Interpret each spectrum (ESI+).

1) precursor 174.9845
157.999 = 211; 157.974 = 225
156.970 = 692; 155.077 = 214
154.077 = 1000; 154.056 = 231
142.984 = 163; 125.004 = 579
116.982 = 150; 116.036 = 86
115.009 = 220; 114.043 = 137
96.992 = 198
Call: Reads as inorganic or metal-containing ion. A better scan would help confirm this. Observed at 1.0 min.

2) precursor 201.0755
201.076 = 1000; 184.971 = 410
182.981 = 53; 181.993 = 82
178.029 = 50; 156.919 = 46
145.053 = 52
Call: Reads as inorganic or metal-containing ion. A better scan would help confirm this. Observed at 1.0 min.

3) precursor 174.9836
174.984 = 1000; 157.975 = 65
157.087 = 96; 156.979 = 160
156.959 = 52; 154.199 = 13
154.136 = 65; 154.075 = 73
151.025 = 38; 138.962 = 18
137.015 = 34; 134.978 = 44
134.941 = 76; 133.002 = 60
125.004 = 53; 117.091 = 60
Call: Reads as inorganic or metal-containing ion. A better scan would help confirm this. Observed at 1.0 min.

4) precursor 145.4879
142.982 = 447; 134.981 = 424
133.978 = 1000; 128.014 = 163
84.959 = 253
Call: Reads as inorganic or metal-containing ion. Observed at 1.0 min.

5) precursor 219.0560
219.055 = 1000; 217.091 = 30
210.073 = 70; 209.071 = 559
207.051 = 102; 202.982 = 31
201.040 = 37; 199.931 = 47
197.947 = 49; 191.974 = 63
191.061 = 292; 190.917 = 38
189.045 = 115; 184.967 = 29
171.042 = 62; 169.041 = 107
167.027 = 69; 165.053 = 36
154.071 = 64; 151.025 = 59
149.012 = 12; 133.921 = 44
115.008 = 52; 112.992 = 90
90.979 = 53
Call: Reads as metal adduct ion. Observed at 1.0 min.

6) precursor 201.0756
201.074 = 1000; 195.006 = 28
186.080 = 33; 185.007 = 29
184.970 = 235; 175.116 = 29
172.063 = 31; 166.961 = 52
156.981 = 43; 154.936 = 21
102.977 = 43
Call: Reads as inorganic or metal-containing ion. A better scan would help confirm this. Observed at 1.0 min.

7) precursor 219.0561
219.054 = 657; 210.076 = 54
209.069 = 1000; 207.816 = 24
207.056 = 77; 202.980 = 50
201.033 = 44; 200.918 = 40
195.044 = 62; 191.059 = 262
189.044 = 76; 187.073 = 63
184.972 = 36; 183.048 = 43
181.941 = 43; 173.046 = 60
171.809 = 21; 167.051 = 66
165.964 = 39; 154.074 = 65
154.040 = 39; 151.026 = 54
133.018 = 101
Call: Reads as metal adduct ion. Observed at 1.1 min.

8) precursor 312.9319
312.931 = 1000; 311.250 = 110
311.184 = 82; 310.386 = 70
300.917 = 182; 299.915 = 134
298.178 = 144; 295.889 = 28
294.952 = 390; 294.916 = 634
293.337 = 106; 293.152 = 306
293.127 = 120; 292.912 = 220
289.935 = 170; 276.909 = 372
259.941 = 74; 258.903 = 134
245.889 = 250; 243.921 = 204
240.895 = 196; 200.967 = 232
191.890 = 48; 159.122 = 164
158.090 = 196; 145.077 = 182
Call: Neutral losses: 2 H2O to 276.909, 3 H2O to 258.903. Observed at 1.1 min.

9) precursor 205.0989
205.099 = 181 <precursor>; 189.076 = 120
188.973 = 47; 188.071 = 1000 <C11H10NO2+ (loss of NH3)>
186.968 = 51; 185.971 = 59
169.964 = 21; 160.098 = 24
147.064 = 24; 146.060 = 112 <C9H8NO+ (loss of C2H5NO)>
133.980 = 25
Call: Likely Tryptophan, NC(Cc1c[nH]c2ccccc12)C(=O)O (C11H12N2O2, [M+H]+). Likely class: Indoles and derivatives. A better scan would help confirm this. Observed at 1.1 min.
Ranked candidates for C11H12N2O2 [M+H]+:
- Tryptophan, NC(Cc1c[nH]c2ccccc12)C(=O)O 0.79
- other 0.21

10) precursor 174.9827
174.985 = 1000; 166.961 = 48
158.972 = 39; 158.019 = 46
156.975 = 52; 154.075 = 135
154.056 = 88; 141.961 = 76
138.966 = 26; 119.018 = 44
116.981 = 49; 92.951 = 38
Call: Reads as inorganic or metal-containing ion. A better scan would help confirm this. Observed at 1.1 min.

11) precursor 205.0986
205.095 = 180 <precursor>; 189.073 = 84
188.071 = 1000 <C11H10NO2+ (loss of NH3)>; 182.980 = 21
170.059 = 47 <C11H8NO+ (loss of H2O + NH3)>; 146.060 = 136 <C9H8NO+ (loss of C2H5NO)>
144.082 = 46 <C10H10N+ (loss of CH3NO2)>
Call: [M+H]+ of C11H12N2O2; best candidate, uncertain: Tryptophan, NC(Cc1c[nH]c2ccccc12)C(=O)O. A better scan would help confirm this. Observed at 1.1 min.
Ranked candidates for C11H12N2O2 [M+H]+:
- Tryptophan, NC(Cc1c[nH]c2ccccc12)C(=O)O 0.66
- other 0.34

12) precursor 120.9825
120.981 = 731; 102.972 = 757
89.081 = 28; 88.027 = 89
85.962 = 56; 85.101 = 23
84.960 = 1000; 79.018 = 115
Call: Neutral losses: H2O to 102.972, 2 H2O to 84.960. Observed at 1.1 min.

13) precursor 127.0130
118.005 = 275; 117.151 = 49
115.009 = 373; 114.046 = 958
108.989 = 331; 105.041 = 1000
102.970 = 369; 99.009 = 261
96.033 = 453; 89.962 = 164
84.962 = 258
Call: Reads as inorganic or metal-containing ion. A better scan would help confirm this. Observed at 1.1 min.

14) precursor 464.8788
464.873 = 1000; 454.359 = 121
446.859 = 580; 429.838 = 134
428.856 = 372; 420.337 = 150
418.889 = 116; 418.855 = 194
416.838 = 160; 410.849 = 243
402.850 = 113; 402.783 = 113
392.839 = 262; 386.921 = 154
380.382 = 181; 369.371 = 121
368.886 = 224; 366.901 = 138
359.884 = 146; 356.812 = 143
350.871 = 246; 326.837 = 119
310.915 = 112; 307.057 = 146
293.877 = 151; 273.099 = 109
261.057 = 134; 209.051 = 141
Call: Neutral losses: 2 H2O to 428.856, 3 H2O to 410.849, H3PO4 to 366.901. Observed at 1.1 min.

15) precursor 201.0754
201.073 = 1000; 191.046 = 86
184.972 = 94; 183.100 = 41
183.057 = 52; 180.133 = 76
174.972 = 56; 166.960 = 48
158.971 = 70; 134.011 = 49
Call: Reads as inorganic or metal-containing ion. A better scan would help confirm this. Observed at 1.2 min.

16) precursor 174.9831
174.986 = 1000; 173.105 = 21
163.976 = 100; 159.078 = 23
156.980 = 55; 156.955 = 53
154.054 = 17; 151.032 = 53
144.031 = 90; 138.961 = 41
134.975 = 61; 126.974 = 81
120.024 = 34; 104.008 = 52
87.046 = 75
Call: Reads as inorganic or metal-containing ion. A better scan would help confirm this. Observed at 1.2 min.

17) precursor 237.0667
237.065 = 1000 <precursor>; 232.085 = 20
220.056 = 58; 219.055 = 482
219.018 = 34; 215.951 = 41
212.063 = 39; 209.068 = 252
208.060 = 28; 207.051 = 18
200.040 = 33; 196.958 = 25
195.910 = 37; 191.942 = 28
191.061 = 122 <C13H7N2+ (loss of CH2O2)>; 191.025 = 14
189.047 = 32; 184.995 = 25
182.935 = 21; 177.119 = 28
174.054 = 26; 173.935 = 38
173.045 = 68; 151.099 = 21
151.029 = 20; 145.016 = 29
133.021 = 31; 115.005 = 20
Call: Ion formula probably C14H9N2O2+. A better scan would help confirm this. Observed at 1.2 min.

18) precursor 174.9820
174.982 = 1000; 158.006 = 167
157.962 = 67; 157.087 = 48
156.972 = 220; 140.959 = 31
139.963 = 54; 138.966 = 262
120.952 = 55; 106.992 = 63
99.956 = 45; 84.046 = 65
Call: Reads as inorganic or metal-containing ion. A better scan would help confirm this. Observed at 1.2 min.

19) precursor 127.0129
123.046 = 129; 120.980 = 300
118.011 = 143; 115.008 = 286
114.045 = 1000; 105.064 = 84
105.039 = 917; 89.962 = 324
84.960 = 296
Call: Reads as inorganic or metal-containing ion. A better scan would help confirm this. Observed at 1.2 min.

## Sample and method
Species: Homo sapiens
MS platform: maXis
Sample metadata: clinical group: healthy; method: C18 reverse phase, ESI positive, maXis; extract: ethanol-water 1:1; material: facial skin swab
Study: Shiseido skin samples
Tags: skin, beauty products
